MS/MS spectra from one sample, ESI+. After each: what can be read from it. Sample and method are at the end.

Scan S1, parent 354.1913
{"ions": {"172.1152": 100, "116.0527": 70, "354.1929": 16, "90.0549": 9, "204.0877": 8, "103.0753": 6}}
By mass alone: 103.0753 C5H11O2+, 90.0549 C3H8NO2+. It comes off at 6.3 min.

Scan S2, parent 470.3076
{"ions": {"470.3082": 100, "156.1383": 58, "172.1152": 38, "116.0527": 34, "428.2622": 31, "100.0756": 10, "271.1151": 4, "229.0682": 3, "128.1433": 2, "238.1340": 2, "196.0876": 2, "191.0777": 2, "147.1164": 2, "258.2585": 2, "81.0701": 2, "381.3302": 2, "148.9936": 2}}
Formula candidates: C29H44NO2S+ (score 0.40, explains 91%). Losses from the precursor: C3H6 to 428.2622. By mass alone: 156.1383 C9H18NO+, 100.0756 C5H10NO+. It comes off at 7.0 min.

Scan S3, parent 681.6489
{"ions": {"645.6276": [100, "C42H81N2O2+"], "381.3835": [85, "C24H49N2O+"], "100.1119": [54, "C6H14N+"], "364.3574": [18, "C24H46NO+"], "117.1384": [6, "C6H17N2+"], "663.6373": 3}}
Tentatively CCCCCCC(O)CCCCCCCCCCC(=O)NCCCCCCNC(=O)CCCCCCCCCCC(O)CCCCCC or a related isomer (C42H84N2O4, [M+H]+). Confidence 0.59. It comes off at 7.2 min.
Candidates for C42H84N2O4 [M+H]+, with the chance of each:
CCCCCCC(O)CCCCCCCCCCC(=O)NCCCCCCNC(=O)CCCCCCCCCCC(O)CCCCCC 59%
none of these 41%

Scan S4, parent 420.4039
{"ions": {"89.0596": 100, "151.0963": [65, "C6H15O4+"], "133.0858": 28, "85.1013": [14, "C6H13+"], "403.3764": [13, "C24H51O4+"], "171.1371": 3, "107.0700": 3, "83.0857": 2, "92.9171": 2, "97.1012": 2}}
Tentatively 2-[2-(2-octadecoxyethoxy)ethoxy]ethanol, CCCCCCCCCCCCCCCCCCOCCOCCOCCO or a related isomer (C24H50O4, [M+NH4]+). Class: Organooxygen compounds. Confidence 0.66. It comes off at 7.5 min.
Candidates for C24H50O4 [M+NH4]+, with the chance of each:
2-[2-(2-octadecoxyethoxy)ethoxy]ethanol, CCCCCCCCCCCCCCCCCCOCCOCCOCCO 66%
CC(C)CCCCCCCCCCCCCCCOCCOCCOCCO (in silico) 3%
none of these 31%

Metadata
Sample origin: Homo sapiens
Mass spectrometer: Q Exactive
Material: tooth powder
Method: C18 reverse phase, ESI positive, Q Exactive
Clinical group: no disease reported
Extract: methanol-water (1:1)
Data set: phase2 1000 teeth
